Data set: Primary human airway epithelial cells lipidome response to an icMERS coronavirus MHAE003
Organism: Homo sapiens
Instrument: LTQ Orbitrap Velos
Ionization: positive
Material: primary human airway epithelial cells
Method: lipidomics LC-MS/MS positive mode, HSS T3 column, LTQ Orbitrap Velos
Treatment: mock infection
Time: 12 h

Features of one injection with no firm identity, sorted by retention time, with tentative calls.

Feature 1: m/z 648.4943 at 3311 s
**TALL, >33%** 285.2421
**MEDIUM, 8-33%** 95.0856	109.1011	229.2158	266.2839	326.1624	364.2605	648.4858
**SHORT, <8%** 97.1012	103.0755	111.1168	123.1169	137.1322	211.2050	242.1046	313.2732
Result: A weak lead: PE O-30:1, C35H70NO7P, [M+H]+. (p = 0.61).
Peak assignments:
- 95.0856 = C7H11+
- 109.1011 = C8H13+
- 123.1169 = C9H15+
- 211.2050 = C14H27O+
- 229.2158 = C14H29O2+
- 266.2839 = C18H36N+
- 285.2421 = C17H33O3+
- 313.2732 = C19H37O3+
- 326.1624 = C17H27O4P+•
- 364.2605 = C18H39NO4P+

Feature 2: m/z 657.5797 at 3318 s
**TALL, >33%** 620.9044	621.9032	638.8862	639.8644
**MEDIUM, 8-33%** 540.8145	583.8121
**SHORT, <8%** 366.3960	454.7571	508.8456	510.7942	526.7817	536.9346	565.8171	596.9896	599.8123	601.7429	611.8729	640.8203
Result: Ion formula probably C43H77O4+. This scan alone may not settle the call. Much of the strong signal is not assigned to this ion.

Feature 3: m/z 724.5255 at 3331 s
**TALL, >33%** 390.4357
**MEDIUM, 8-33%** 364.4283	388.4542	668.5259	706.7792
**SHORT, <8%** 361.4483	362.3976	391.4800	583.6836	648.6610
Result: Ion formula probably C41H75NO7P+. Much of the strong signal is not assigned to this ion.

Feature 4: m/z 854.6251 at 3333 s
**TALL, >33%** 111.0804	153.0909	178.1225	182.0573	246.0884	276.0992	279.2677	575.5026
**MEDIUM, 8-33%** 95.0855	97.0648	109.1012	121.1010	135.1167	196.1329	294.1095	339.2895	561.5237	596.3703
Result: Low-mass fragments fit 135.1167 C10H15+, 121.1010 C9H13+, 109.1012 C8H13+, 95.0855 C7H11+.

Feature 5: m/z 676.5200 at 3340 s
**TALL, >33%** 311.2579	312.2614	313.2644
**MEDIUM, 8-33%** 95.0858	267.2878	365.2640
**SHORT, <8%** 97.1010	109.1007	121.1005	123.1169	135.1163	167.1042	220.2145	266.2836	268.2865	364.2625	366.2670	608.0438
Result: Low-mass fragments fit 135.1163 C10H15+, 109.1007 C8H13+, 95.0858 C7H11+.

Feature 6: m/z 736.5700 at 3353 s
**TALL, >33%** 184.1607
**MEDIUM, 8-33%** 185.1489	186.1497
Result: Ion formula probably C43H78NO8+. This scan alone may not settle the call. Much of the strong signal is not assigned to this ion.

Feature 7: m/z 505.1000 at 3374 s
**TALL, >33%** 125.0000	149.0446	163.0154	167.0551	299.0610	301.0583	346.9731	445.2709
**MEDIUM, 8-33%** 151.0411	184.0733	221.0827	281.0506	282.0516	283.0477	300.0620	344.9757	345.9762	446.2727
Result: No confident match or formula.

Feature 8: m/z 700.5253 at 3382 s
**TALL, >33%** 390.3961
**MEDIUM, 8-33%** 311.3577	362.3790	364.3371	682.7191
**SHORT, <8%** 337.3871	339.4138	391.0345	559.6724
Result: Ion formula probably C39H75NO7P+. This scan alone may not settle the call.

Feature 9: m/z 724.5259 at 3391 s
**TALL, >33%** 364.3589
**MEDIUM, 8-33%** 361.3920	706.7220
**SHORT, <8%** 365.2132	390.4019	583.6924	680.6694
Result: Likely the lipid PE 36:3 (C41H76NO8P, [M+H-H2O]+). (p = 0.70).
Peak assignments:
- 364.3589 = C24H46NO+

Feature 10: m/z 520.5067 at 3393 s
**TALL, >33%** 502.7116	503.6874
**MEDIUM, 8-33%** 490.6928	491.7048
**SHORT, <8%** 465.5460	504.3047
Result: Ion formula C34H66NO2+; adduct and structure open. This scan alone may not settle the call. Much of the strong signal is not assigned to this ion.

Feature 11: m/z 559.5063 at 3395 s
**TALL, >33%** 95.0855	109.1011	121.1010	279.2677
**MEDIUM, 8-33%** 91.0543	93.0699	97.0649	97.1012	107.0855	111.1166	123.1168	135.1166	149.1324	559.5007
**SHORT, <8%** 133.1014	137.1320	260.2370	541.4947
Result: Ion formula probably C37H67O3+.
Peak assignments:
- 91.0543 = C7H7+
- 93.0699 = C7H9+
- 95.0855 = C7H11+
- 97.0649 = C6H9O+
- 97.1012 = C7H13+
- 107.0855 = C8H11+
- 109.1011 = C8H13+
- 111.1166 = C8H15+
- 121.1010 = C9H13+
- 123.1168 = C9H15+
- 133.1014 = C10H13+
- 135.1166 = C10H15+
- 137.1320 = C10H17+
- 149.1324 = C11H17+
- 279.2677 = C19H35O+
- 541.4947 = C37H65O2+ (loss of H2O)

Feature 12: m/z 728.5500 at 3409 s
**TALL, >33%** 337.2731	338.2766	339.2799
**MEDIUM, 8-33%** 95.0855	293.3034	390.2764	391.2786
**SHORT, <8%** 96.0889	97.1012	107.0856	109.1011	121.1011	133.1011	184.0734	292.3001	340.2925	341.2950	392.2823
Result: Low-mass fragments fit 109.1011 C8H13+, 97.1012 C7H13+, 95.0855 C7H11+.

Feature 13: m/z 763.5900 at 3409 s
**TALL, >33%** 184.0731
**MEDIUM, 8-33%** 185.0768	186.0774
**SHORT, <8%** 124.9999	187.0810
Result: Ion formula probably C41H84N2O8P+. (p = 0.68).
Peak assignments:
- 184.0731 = C5H15NO4P+

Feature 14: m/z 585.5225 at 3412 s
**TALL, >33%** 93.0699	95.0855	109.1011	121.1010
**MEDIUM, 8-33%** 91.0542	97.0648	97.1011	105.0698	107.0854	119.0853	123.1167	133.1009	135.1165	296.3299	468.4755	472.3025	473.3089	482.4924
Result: Ion formula probably C39H69O3+.
Peak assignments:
- 91.0542 = C7H7+
- 93.0699 = C7H9+
- 95.0855 = C7H11+
- 97.0648 = C6H9O+
- 97.1011 = C7H13+
- 105.0698 = C8H9+
- 107.0854 = C8H11+
- 109.1011 = C8H13+
- 119.0853 = C9H11+
- 121.1010 = C9H13+
- 123.1167 = C9H15+
- 133.1009 = C10H13+
- 135.1165 = C10H15+

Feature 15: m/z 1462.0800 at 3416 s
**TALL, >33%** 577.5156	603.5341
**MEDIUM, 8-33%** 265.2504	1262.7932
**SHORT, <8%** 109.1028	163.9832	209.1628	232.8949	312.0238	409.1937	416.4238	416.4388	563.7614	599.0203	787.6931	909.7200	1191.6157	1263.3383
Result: Ion formula probably C78H156N2NaO16P2+. Another ion of the same compound would help confirm this. Much of the strong signal is not assigned to this ion.
